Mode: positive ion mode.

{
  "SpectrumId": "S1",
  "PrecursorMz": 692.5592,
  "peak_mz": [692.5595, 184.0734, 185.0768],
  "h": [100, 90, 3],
  "ann": ["precursor", "C5H15NO4P+", ""]
}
Probably PC O-30:0, C38H78NO7P, as [M+H]+. Collision energy 10.

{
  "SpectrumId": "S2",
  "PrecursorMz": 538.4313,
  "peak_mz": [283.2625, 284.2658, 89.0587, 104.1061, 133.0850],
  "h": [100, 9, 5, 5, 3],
  "ann": ["C18H35O2+", "", "", "", ""]
}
Likely CCCCCCCCCCCCCCCC(=O)OCCOCCOCCOCCOCCOCCO or a close isomer (C28H56O8, [M+NH4]+). Likely class: Fatty Acyls. Collision energy 30.
Candidates for C28H56O8 [M+NH4]+, with the chance of each: CCCCCCCCCCCCCCCC(=O)OCCOCCOCCOCCOCCOCCO, p=0.72; not listed, p=0.28

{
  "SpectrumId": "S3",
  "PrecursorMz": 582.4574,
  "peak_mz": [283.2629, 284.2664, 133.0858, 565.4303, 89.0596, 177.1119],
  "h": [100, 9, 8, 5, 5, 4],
  "ann": ["C18H35O2+", "", "C6H13O3+", "C30H61O9+ (NH3 lost)", "C4H9O2+", ""]
}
Likely CCCCCCCCCCCCCCCC(=O)OCCOCCOCCOCCOCCOCCOCCO or a close isomer (C30H60O9, [M+NH4]+). Likely class: Fatty Acyls. Collision energy 20.
Candidates for C30H60O9 [M+NH4]+, with the chance of each: CCCCCCCCCCCCCCCC(=O)OCCOCCOCCOCCOCCOCCOCCO, p=0.75; not listed, p=0.25

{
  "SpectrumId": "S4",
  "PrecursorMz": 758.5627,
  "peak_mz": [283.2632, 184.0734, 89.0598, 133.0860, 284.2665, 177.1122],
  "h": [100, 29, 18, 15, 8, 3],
  "ann": ["C18H35O2+", "C9H12O4+•", "C4H9O2+", "C6H13O3+", "", ""]
}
Likely CCCCCCCCCCCCCCCC(=O)OCCOCCOCCOCCOCCOCCOCCOCCOCCOCCOCCO or a close isomer (C38H76O13, [M+NH4]+). Collision energy 25.
Candidates for C38H76O13 [M+NH4]+, with the chance of each: CCCCCCCCCCCCCCCC(=O)OCCOCCOCCOCCOCCOCCOCCOCCOCCOCCOCCO, p=0.74; not listed, p=0.26

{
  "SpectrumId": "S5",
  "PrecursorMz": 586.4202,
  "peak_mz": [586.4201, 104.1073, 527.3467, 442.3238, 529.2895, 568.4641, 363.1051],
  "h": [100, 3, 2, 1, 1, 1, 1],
  "ann": ["precursor", "C5H14NO+", "C27H53NaO6P+ (C3H9N lost)", "", "", "", ""]
}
A weak lead: LPC O-22:1, C30H62NO6P, [M+Na]+. Collision energy 10.

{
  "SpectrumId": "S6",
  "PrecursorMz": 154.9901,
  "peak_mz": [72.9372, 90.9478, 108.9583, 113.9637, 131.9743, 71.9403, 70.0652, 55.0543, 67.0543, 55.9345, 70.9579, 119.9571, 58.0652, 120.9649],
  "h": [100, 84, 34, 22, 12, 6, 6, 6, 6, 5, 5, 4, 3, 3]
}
Likely inorganic or metal-containing ion. Collision energy 50.

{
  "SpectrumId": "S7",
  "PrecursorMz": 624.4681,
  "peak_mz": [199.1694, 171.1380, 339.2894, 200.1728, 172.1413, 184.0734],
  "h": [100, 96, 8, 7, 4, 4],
  "ann": ["C12H23O2+", "C10H19O2+", "C21H39O3+", "", "", ""]
}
[M+NH4]+ of C32H62O10; best candidate, uncertain: CCCCCCCCCC(=O)OCCOCCOCCOCCOCCOCCOCCOC(=O)CCCCCCC. Likely class: Fatty Acyls. Collision energy 20.
Candidates for C32H62O10 [M+NH4]+, with the chance of each: CCCCCCCCCC(=O)OCCOCCOCCOCCOCCOCCOCCOC(=O)CCCCCCC, p=0.51; CCCCCCCCCC(=O)OCCOCCOCCOCCOCCOCCOCCOC(=O)C(CC)CCCC, p=0.15; not listed, p=0.34

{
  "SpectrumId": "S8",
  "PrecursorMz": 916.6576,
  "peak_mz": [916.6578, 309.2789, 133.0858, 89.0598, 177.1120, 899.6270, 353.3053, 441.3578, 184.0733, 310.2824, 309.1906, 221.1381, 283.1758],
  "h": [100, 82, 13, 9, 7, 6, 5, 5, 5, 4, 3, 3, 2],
  "ann": ["precursor", "C20H37O2+", "C6H13O3+", "C4H9O2+", "C8H17O4+", "", "C22H41O3+", "C26H49O5+", "", "", "", "", ""]
}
Likely CCCCCCCCC=CCCCCCCCC(=O)OCCOCCOCCOCCOCCOCCOCCOCCOCCOCCOCCOCCOCCOCCO or a close isomer (C46H90O16, [M+NH4]+). This scan alone may not settle the call. Collision energy 10.
Candidates for C46H90O16 [M+NH4]+, with the chance of each: CCCCCCCCC=CCCCCCCCC(=O)OCCOCCOCCOCCOCCOCCOCCOCCOCCOCCOCCOCCOCCOCCO, p=0.70; not listed, p=0.30

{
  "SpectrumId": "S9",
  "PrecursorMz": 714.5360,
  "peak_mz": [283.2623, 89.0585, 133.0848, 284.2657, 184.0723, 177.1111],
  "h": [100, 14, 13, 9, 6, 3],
  "ann": ["C18H35O2+", "", "", "", "", ""]
}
Likely CCCCCCCCCCCCCCCC(=O)OCCOCCOCCOCCOCCOCCOCCOCCOCCOCCO or a close isomer (C36H72O12, [M+NH4]+). Likely class: Fatty Acyls. Collision energy 25.
Candidates for C36H72O12 [M+NH4]+, with the chance of each: CCCCCCCCCCCCCCCC(=O)OCCOCCOCCOCCOCCOCCOCCOCCOCCOCCO, p=0.74; not listed, p=0.26

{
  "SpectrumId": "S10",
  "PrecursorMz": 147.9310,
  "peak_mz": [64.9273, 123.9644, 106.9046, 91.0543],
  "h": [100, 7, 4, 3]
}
Likely inorganic or metal-containing ion. Collision energy 50.

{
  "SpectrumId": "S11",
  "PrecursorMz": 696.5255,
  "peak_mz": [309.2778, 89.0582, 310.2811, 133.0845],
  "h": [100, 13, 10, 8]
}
Composition C36H74NO11+; not identified further. Collision energy 30.

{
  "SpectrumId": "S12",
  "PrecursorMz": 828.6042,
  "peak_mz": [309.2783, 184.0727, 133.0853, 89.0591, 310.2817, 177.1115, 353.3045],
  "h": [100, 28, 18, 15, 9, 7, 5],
  "ann": ["C20H37O2+", "C9H12O4+•", "C6H13O3+", "C4H9O2+", "", "C8H17O4+", "C22H41O3+"]
}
[M+NH4]+ of C42H82O14; a weak lead is CCCCCCCCC=CCCCCCCCC(=O)OCCOCCOCCOCCOCCOCCOCCOCCOCCOCCOCCOCCO or something close to it. Collision energy 20.
Candidates for C42H82O14 [M+NH4]+, with the chance of each: CCCCCCCCC=CCCCCCCCC(=O)OCCOCCOCCOCCOCCOCCOCCOCCOCCOCCOCCOCCO, p=0.55; CCCCCCCCC=CCCCCCCCC(=O)C(O)COCCOCCOCCOCCOCCOCCOCCOCCOCCOCCOCCO, p=0.05; not listed, p=0.40

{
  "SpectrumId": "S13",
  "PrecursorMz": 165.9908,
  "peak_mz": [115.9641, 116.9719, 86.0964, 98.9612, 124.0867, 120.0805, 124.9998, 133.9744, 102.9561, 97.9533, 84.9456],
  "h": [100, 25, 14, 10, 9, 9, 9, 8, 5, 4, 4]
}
Likely inorganic or metal-containing ion. Collision energy 20.

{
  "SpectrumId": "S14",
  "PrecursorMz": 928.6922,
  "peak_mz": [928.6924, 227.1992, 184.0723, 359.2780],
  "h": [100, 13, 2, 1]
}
Ion formula probably C48H98NO15+. This scan alone may not settle the call. Collision energy 10.

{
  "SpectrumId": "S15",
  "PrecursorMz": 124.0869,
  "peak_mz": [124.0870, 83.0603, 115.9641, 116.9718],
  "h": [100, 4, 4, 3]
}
Ion formula probably C6H10N3+. Collision energy 10.

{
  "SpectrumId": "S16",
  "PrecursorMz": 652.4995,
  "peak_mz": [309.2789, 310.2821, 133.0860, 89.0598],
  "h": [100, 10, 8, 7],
  "ann": ["C20H37O2+", "", "", ""]
}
[M+NH4]+ of C34H66O10; a weak lead is CCCCCCCCC=CCCCCCCCC(=O)OCCOCCOCCOCCOCCOCCOCCOCCO or something close to it. Likely class: Fatty Acyls. Collision energy 20.
Candidates for C34H66O10 [M+NH4]+, with the chance of each: CCCCCCCCC=CCCCCCCCC(=O)OCCOCCOCCOCCOCCOCCOCCOCCO, p=0.59; not listed, p=0.41

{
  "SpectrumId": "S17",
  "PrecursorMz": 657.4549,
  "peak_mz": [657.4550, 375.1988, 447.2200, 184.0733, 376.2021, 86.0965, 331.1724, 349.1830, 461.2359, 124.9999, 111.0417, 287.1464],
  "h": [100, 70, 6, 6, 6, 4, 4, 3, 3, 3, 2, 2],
  "ann": ["precursor", "C16H32NaO8+", "C19H36NaO10+", "", "", "", "C14H28NaO7+", "C14H30NaO8+", "C20H38NaO10+ (C14H28 lost)", "", "", ""]
}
[M+Na]+ of C34H66O10; a weak lead is CCCCCCCCC=CCCCCCCCC(=O)OCCOCCOCCOCCOCCOCCOCCOCCO or something close to it. Likely class: Fatty Acyls. Another ion of the same compound would help confirm this. Collision energy 50.

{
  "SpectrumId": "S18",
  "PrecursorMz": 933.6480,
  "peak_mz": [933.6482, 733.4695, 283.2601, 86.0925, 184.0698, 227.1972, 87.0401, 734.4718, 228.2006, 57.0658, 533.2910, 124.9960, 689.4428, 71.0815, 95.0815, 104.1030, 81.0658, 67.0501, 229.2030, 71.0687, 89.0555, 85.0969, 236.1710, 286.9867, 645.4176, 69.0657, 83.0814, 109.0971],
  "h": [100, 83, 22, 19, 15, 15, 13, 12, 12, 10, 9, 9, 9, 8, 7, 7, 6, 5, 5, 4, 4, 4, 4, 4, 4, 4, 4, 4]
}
Ion formula probably C48H94NaO15+. Another ion of the same compound would help confirm this. Collision energy 50.

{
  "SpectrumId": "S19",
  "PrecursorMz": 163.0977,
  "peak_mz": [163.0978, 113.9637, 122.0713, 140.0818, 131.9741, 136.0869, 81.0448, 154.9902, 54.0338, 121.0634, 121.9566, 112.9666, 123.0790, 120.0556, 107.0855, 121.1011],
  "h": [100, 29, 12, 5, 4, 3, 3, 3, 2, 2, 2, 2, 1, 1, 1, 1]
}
Composition C8H11N4+; not identified further. Collision energy 10.

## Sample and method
Organism listed for the study: Homo sapiens
Study: Recurrent unidentified spectra of human plasma (consensus spectra)
